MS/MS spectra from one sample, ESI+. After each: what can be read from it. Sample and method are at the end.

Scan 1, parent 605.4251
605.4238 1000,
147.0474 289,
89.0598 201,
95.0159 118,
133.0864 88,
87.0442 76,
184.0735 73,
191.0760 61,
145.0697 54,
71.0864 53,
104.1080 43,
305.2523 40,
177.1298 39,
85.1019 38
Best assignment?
Composition C30H62NaO10+; not identified further. This ion alone may not settle the call. tR 5.5 min.

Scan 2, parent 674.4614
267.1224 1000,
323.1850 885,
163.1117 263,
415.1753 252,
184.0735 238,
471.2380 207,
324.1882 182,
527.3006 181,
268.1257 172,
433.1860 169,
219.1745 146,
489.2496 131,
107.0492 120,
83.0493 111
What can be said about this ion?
[M+NH4]+ of C39H60O8, probably CC(C)(C)c1cc(CCC(=O)OCC(CO)(CO)COC(=O)CCc2cc(C(C)(C)C)c(O)c(C(C)(C)C)c2)cc(C(C)(C)C)c1O. Class: Benzene and substituted derivatives. tR 5.7 min.
Fragment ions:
83.0493 = C5H7O+
107.0492 = C7H7O+ hydroxybenzyl
163.1117 = C11H15O+
184.0735 = C9H12O4+•
219.1745 = C15H23O+ (piece *Cc1cc(C(C)(C)C)c(O)c(C(C)(C)C)c1)
267.1224 = C14H19O5+
323.1850 = C18H27O5+
433.1860 = C23H29O8+
489.2496 = C27H37O8+
Structure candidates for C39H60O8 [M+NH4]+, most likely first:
CC(C)(C)c1cc(CCC(=O)OCC(CO)(CO)COC(=O)CCc2cc(C(C)(C)C)c(O)c(C(C)(C)C)c2)cc(C(C)(C)C)c1O, p=0.75
something else, p=0.25

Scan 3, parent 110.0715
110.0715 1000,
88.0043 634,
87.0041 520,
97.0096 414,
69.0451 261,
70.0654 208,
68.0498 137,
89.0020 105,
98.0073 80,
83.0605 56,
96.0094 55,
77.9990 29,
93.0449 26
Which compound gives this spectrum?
Composition C5H8N3+; not identified further. This scan alone may not settle the call. Much of the strong signal is not assigned to this ion. tR 6.0 min.

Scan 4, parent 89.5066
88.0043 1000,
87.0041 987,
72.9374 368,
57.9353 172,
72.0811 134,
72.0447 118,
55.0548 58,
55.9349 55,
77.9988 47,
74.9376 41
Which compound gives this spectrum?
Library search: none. No formula scored well. tR 6.0 min.

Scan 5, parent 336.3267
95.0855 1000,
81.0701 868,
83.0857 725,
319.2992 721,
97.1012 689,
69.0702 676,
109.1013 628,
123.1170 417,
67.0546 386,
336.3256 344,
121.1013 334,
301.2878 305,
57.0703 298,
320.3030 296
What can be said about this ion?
A weak lead: FA 22:2 amide, C22H41NO, [M+H]+. tR 6.0 min.
Fragment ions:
57.0703 = C4H9+
67.0546 = C5H7+
69.0702 = C5H9+
81.0701 = C6H9+
83.0857 = C6H11+
95.0855 = C7H11+
97.1012 = C7H13+
109.1013 = C8H13+
121.1013 = C9H13+
123.1170 = C9H15+
301.2878 = C22H37+ (H2O + NH3 lost)
319.2992 = C22H39O+ (NH3 lost)
336.3256 = C22H42NO+ precursor

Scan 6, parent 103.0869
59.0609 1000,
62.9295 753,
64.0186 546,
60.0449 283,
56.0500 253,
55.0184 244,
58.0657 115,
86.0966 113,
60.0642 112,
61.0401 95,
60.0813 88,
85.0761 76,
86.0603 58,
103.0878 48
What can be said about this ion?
Likely formula C4H10N2O ([M+H]+, ion C4H11N2O+). tR 6.3 min.
Fragment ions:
55.0184 = C3H3O+ (CH8N2 lost)
56.0500 = C3H6N+ (CH5NO lost)
58.0657 = C3H8N+ (CH3NO lost)
59.0609 = C2H7N2+ (C2H4O lost)
60.0449 = C2H6NO+ (C2H5N lost)
60.0813 = C3H10N+ (HNCO lost)
85.0761 = C4H9N2+ (H2O lost)
86.0603 = C4H8NO+ (NH3 lost)
103.0878 = C4H11N2O+ precursor

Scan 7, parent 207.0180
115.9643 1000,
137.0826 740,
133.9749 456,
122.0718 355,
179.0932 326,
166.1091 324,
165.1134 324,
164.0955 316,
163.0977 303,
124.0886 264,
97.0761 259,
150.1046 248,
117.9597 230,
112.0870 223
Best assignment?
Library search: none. No formula scored well. tR 6.4 min.

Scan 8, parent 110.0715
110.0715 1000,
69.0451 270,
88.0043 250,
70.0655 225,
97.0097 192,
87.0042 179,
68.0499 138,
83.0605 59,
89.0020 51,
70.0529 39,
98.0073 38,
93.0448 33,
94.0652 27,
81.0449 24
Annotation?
Composition C5H8N3+; not identified further. tR 6.5 min.

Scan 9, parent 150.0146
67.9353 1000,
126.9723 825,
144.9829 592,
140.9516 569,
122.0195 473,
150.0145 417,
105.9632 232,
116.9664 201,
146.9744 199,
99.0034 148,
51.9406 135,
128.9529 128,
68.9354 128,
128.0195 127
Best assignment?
Reads as inorganic or metal-containing ion. tR 8.1 min.

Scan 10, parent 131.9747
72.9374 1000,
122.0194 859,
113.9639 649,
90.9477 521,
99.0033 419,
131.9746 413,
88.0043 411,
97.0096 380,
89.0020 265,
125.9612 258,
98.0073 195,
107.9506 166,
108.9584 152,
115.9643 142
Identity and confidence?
Reads as inorganic or metal-containing ion. tR 8.1 min.

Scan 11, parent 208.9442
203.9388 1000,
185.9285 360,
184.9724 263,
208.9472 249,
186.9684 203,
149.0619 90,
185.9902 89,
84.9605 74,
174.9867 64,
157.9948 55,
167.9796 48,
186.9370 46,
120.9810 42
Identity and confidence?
Reads as inorganic or metal-containing ion. tR 8.2 min.

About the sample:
Organism: Mus musculus
Instrument: Q-Exactive
Preparation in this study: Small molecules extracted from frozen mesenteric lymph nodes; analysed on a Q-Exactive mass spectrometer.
Sample metadata: genotype: LDLR knockout; medium: high-fat diet; material: mesenteric lymph node
Dataset: Mouse Mesenteric Lymph Node Metabolites
